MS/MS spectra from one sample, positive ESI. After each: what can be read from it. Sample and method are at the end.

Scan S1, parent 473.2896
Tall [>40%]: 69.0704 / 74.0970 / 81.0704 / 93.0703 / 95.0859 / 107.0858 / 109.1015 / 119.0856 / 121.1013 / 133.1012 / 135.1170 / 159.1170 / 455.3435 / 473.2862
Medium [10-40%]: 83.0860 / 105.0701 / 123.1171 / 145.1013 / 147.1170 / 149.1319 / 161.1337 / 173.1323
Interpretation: Small ions: 173.1323 C13H17+, 119.0856 C9H11+, 109.1015 C8H13+, 107.0858 C8H11+, 105.0701 C8H9+, 95.0859 C7H11+, 93.0703 C7H9+, 83.0860 C6H11+, 81.0704 C6H9+. Formula: undetermined. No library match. RT = 8.4 min

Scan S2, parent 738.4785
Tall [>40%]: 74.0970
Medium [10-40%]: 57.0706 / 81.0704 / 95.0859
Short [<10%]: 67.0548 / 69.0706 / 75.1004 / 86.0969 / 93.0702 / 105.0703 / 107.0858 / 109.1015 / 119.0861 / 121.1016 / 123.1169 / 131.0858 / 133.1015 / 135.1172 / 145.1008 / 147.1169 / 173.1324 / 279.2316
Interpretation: Small ions: 109.1015 C8H13+, 107.0858 C8H11+, 95.0859 C7H11+, 93.0702 C7H9+, 81.0704 C6H9+. Formula: undetermined. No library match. RT = 8.4 min

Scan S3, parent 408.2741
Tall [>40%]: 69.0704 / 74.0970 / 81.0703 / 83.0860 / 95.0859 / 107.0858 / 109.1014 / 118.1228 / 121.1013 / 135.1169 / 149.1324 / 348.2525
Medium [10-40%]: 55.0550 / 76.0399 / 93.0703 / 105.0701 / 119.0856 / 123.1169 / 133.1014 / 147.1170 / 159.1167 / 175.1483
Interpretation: Likely formula C23H37NO5 ([M+H]+, ion C23H38NO5+). (p = 0.85). RT = 8.4 min.
Annotated peaks: 55.0550 C4H7+; 69.0704 C5H9+; 74.0970 C4H12N+; 76.0399 C2H6NO2+; 81.0703 C6H9+; 83.0860 C6H11+; 93.0703 C7H9+; 95.0859 C7H11+; 105.0701 C8H9+; 107.0858 C8H11+; 109.1014 C8H13+; 118.1228 C6H16NO+; 119.0856 C9H11+; 149.1324 C11H17+; 175.1483 C13H19+

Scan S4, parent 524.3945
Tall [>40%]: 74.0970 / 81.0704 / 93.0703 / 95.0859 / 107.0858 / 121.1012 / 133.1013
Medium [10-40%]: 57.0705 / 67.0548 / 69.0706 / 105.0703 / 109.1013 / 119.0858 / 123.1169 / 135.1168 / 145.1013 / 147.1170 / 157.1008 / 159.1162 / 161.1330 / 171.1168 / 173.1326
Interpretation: Small ions: 173.1326 C13H17+, 171.1168 C13H15+, 161.1330 C12H17+, 119.0858 C9H11+, 109.1013 C8H13+, 107.0858 C8H11+, 105.0703 C8H9+, 95.0859 C7H11+, 93.0703 C7H9+, 81.0704 C6H9+. Formula: undetermined. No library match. RT = 8.5 min

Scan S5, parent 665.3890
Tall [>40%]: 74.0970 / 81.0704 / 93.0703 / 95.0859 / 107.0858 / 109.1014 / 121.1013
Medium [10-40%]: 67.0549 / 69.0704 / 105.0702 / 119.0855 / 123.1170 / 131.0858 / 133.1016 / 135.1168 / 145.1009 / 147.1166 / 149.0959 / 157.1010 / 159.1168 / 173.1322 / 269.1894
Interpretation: Composition C36H57O11+; not identified further. Likely class: Prenol lipids. (p = 1.00). RT = 8.5 min.
Annotated peaks: 67.0549 C5H7+; 69.0704 C5H9+; 81.0704 C6H9+; 93.0703 C7H9+; 95.0859 C7H11+; 105.0702 C8H9+; 107.0858 C8H11+; 109.1014 C8H13+; 119.0855 C9H11+; 149.0959 C10H13O+; 157.1010 C12H13+; 173.1322 C13H17+; 269.1894 C19H25O+

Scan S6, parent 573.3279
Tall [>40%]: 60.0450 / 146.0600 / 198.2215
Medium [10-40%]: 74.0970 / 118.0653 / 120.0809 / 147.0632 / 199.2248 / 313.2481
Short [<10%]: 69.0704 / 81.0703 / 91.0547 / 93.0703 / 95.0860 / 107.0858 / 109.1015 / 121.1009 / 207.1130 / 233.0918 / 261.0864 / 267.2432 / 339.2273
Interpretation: Small ions: 120.0809 C8H10N+, 118.0653 C8H8N+, 109.1015 C8H13+, 107.0858 C8H11+, 95.0860 C7H11+, 93.0703 C7H9+, 91.0547 C7H7+, 81.0703 C6H9+, 69.0704 C5H9+. Formula: undetermined. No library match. RT = 8.5 min

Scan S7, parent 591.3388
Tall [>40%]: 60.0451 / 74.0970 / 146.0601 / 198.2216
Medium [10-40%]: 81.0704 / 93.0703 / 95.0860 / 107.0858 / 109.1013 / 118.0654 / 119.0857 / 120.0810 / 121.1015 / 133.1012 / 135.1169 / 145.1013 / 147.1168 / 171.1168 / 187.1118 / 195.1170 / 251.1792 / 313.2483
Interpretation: Small ions: 171.1168 C13H15+, 120.0810 C8H10N+, 119.0857 C9H11+, 118.0654 C8H8N+, 109.1013 C8H13+, 107.0858 C8H11+, 95.0860 C7H11+, 93.0703 C7H9+, 81.0704 C6H9+. Formula: undetermined. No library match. RT = 8.5 min

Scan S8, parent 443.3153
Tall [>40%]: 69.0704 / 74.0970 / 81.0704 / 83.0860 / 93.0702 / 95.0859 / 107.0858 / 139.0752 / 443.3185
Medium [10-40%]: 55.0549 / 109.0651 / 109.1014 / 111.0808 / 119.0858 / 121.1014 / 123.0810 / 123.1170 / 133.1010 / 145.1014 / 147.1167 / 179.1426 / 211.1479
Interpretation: Best ion formula, uncertain: C28H43O4+. Another ion of the same compound would help confirm this. (p = 0.89). RT = 8.5 min.
Annotated peaks: 55.0549 C4H7+; 69.0704 C5H9+; 81.0704 C6H9+; 83.0860 C6H11+; 93.0702 C7H9+; 95.0859 C7H11+; 107.0858 C8H11+; 109.0651 C7H9O+; 109.1014 C8H13+; 111.0808 C7H11O+; 119.0858 C9H11+; 123.0810 C8H11O+; 139.0752 C8H11O2+; 179.1426 C12H19O+; 211.1479 C16H19+; 443.3185 C28H43O4+ (precursor)

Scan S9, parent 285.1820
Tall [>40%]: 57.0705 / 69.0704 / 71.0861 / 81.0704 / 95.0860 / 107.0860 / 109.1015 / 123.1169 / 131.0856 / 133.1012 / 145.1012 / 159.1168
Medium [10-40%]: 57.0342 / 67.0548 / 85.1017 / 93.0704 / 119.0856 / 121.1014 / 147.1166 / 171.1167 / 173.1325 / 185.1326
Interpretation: Small ions: 173.1325 C13H17+, 119.0856 C9H11+, 109.1015 C8H13+, 107.0860 C8H11+, 95.0860 C7H11+, 93.0704 C7H9+, 85.1017 C6H13+, 81.0704 C6H9+. Formula: undetermined. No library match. RT = 8.5 min

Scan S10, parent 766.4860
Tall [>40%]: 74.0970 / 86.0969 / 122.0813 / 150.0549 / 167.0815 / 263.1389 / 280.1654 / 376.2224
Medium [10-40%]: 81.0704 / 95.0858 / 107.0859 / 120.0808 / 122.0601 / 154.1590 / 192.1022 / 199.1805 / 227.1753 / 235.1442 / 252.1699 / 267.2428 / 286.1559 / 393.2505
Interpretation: Small ions: 167.0815 C8H11N2O2+, 154.1590 C10H20N+, 122.0813 C4H12NO3+, 122.0601 C7H8NO+, 120.0808 C8H10N+, 107.0859 C8H11+, 95.0858 C7H11+, 86.0969 C5H12N+. Formula: undetermined. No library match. RT = 8.5 min

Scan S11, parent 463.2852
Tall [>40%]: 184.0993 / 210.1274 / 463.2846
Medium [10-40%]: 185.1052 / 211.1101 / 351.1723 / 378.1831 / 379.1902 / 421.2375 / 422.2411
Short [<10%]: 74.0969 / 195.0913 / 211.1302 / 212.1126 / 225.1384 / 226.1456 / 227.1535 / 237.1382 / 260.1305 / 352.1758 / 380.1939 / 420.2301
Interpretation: Best ion formula, uncertain: C31H35N4+. (p = 0.65). RT = 8.5 min.
Annotated peaks: 74.0969 C4H12N+; 184.0993 C12H12N2+•; 195.0913 C13H11N2+; 210.1274 C15H16N+; 211.1101 C13H13N3+•; 225.1384 C15H17N2+; 227.1535 C15H19N2+; 237.1382 C16H17N2+; 351.1723 C24H21N3+•; 463.2846 C31H35N4+ (precursor)

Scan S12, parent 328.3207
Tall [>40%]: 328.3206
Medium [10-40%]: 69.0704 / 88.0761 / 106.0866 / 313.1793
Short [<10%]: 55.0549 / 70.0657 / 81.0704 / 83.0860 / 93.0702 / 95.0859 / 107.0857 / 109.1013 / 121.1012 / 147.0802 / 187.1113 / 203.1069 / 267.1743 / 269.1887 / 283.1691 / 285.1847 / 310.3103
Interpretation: Best ion formula, uncertain: C20H42NO2+. (p = 0.87). RT = 8.5 min.
Annotated peaks: 55.0549 C4H7+; 69.0704 C5H9+; 70.0657 C4H8N+; 81.0704 C6H9+; 83.0860 C6H11+; 88.0761 C4H10NO+; 93.0702 C7H9+; 95.0859 C7H11+; 106.0866 C4H12NO2+; 107.0857 C8H11+; 109.1013 C8H13+; 310.3103 C20H40NO+ (loss of H2O); 328.3206 C20H42NO2+ (precursor)

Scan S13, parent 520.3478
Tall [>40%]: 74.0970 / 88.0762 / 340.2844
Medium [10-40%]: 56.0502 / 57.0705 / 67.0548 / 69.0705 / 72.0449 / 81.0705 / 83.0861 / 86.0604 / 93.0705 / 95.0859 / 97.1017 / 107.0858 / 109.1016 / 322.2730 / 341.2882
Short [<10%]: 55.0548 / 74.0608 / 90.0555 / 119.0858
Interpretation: Precursor loses C6H12O6 to 340.2844. Small ions: 119.0858 C9H11+, 109.1016 C8H13+, 107.0858 C8H11+, 97.1017 C7H13+, 95.0859 C7H11+, 90.0555 C3H8NO2+, 88.0762 C4H10NO+, 86.0604 C4H8NO+, 72.0449 C3H6NO+. Formula: undetermined. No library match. RT = 8.5 min

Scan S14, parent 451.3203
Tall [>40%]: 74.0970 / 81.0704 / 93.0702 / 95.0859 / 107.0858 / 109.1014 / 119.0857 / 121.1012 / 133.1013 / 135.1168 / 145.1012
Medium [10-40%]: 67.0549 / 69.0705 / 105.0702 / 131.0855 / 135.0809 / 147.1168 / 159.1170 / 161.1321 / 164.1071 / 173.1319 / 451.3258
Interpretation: Composition C30H43O3+; not identified further. (p = 0.99). RT = 8.6 min.
Annotated peaks: 67.0549 C5H7+; 69.0705 C5H9+; 81.0704 C6H9+; 93.0702 C7H9+; 95.0859 C7H11+; 105.0702 C8H9+; 107.0858 C8H11+; 109.1014 C8H13+; 119.0857 C9H11+; 135.0809 C9H11O+; 161.1321 C12H17+; 173.1319 C13H17+; 451.3258 C30H43O3+ (precursor)

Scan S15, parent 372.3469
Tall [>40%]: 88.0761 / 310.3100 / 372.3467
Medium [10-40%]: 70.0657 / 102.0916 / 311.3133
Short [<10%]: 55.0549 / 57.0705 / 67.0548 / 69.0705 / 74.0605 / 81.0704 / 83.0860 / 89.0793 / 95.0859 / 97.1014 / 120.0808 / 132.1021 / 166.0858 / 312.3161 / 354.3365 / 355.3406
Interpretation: Likely formula C22H45NO3 ([M+H]+, ion C22H46NO3+). (p = 0.82). RT = 8.6 min.
Chance of each structure for C22H45NO3 [M+H]+: CCCCCCC=CCCCCCCCCN(CCO)CCOCCO (in silico), p=13%; none of these, p=87%
Annotated peaks: 55.0549 C4H7+; 57.0705 C4H9+; 69.0705 C5H9+; 70.0657 C4H8N+; 81.0704 C6H9+; 83.0860 C6H11+; 88.0761 C4H10NO+; 95.0859 C7H11+; 102.0916 C5H12NO+; 120.0808 C8H10N+; 310.3100 C20H40NO+ (loss of C2H6O2); 354.3365 C22H44NO2+ (loss of H2O); 372.3467 C22H46NO3+ (precursor)

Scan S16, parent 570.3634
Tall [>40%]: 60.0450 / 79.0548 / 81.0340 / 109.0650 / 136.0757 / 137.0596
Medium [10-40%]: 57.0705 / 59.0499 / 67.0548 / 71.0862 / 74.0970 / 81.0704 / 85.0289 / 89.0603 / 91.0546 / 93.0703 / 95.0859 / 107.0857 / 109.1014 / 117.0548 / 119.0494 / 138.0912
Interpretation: Best ion formula, uncertain: C30H52NO9+. (p = 0.60). RT = 8.6 min.
Annotated peaks: 57.0705 C4H9+; 59.0499 C3H7O+; 67.0548 C5H7+; 71.0862 C5H11+; 79.0548 C6H7+; 81.0340 C5H5O+; 81.0704 C6H9+; 85.0289 C4H5O2+; 89.0603 C4H9O2+; 91.0546 C7H7+; 93.0703 C7H9+; 95.0859 C7H11+; 107.0857 C8H11+; 109.0650 C7H9O+; 109.1014 C8H13+; 117.0548 C5H9O3+; 119.0494 C8H7O+; 137.0596 C8H9O2+

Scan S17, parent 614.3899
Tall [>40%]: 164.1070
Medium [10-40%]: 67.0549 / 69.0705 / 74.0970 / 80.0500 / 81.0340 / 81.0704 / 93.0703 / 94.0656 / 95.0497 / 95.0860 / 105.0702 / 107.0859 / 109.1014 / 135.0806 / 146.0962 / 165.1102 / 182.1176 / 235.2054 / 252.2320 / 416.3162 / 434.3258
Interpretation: Formula candidates: C32H56NO10+ (score 0.65, explains 87%). Under C32H56NO10+: main product ions: 434.3258 C26H44NO4+, 416.3162 C26H42NO3+, 252.2320 C16H30NO+, 235.2054 C16H27O+, 182.1176 C10H16NO2+, 164.1070 C10H14NO+, 135.0806 C9H11O+, 109.1014 C8H13+, 107.0859 C8H11+, 105.0702 C8H9+, 95.0860 C7H11+, 95.0497 C6H7O+, 93.0703 C7H9+, 81.0704 C6H9+, 81.0340 C5H5O+, 69.0705 C5H9+, 67.0549 C5H7+. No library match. RT = 8.6 min

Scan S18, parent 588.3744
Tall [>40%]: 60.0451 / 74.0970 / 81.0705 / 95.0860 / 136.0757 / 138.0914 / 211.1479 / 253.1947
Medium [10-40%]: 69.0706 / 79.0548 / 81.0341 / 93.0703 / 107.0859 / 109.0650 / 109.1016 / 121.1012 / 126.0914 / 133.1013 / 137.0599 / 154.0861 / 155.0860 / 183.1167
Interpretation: Small ions: 155.0860 C12H11+, 154.0861 C8H12NO2+, 138.0914 C8H12NO+, 137.0599 C8H9O2+, 136.0757 C8H10NO+, 126.0914 C7H12NO+, 109.1016 C8H13+, 109.0650 C7H9O+, 107.0859 C8H11+, 95.0860 C7H11+, 93.0703 C7H9+. Formula: undetermined. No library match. RT = 8.6 min

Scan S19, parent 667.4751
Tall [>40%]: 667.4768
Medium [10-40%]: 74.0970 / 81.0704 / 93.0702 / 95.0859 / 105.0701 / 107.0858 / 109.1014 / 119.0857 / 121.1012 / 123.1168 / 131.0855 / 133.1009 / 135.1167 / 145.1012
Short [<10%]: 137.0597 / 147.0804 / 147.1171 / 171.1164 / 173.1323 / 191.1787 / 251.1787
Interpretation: Small ions: 173.1323 C13H17+, 137.0597 C8H9O2+, 119.0857 C9H11+, 109.1014 C8H13+, 107.0858 C8H11+, 105.0701 C8H9+, 95.0859 C7H11+, 93.0702 C7H9+, 81.0704 C6H9+. Formula: undetermined. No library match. RT = 8.6 min

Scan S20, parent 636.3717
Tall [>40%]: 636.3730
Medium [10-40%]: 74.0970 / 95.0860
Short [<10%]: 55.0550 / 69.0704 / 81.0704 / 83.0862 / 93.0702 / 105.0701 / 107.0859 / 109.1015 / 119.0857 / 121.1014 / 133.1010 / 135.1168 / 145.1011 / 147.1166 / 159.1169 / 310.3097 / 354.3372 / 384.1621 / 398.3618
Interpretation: Small ions: 119.0857 C9H11+, 109.1015 C8H13+, 107.0859 C8H11+, 105.0701 C8H9+, 95.0860 C7H11+, 93.0702 C7H9+, 81.0704 C6H9+. Formula: undetermined. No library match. RT = 8.6 min

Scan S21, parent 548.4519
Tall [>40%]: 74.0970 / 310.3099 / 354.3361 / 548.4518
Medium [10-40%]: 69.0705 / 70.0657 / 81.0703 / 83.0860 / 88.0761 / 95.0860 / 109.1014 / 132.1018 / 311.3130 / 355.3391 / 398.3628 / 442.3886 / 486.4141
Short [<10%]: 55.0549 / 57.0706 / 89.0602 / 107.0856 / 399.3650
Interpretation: Small ions: 132.1018 C6H14NO2+, 109.1014 C8H13+, 107.0856 C8H11+, 95.0860 C7H11+, 89.0602 C4H9O2+, 88.0761 C4H10NO+, 83.0860 C6H11+, 81.0703 C6H9+. Formula: undetermined. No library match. RT = 8.7 min

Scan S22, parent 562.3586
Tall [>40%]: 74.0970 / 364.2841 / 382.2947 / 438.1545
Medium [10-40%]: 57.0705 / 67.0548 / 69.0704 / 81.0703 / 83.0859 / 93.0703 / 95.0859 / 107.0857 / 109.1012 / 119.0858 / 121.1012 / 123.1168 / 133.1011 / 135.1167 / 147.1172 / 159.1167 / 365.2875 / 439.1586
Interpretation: Best ion formula, uncertain: C28H52NO10+. (p = 0.60). RT = 8.7 min.
Annotated peaks: 57.0705 C4H9+; 67.0548 C5H7+; 69.0704 C5H9+; 74.0970 C4H12N+; 81.0703 C6H9+; 83.0859 C6H11+; 93.0703 C7H9+; 95.0859 C7H11+; 107.0857 C8H11+; 109.1012 C8H13+; 119.0858 C9H11+; 364.2841 C22H38NO3+; 382.2947 C22H40NO4+

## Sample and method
Source given for the study: environmental samples
MS platform: Q Exactive HF
Preparation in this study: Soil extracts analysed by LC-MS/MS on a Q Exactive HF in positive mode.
Setting: forest
Method: positive mode LC-MS/MS, Q Exactive HF
Material: forest soil
Data set: Tuebingen Forest Soil Meta-Metabolome
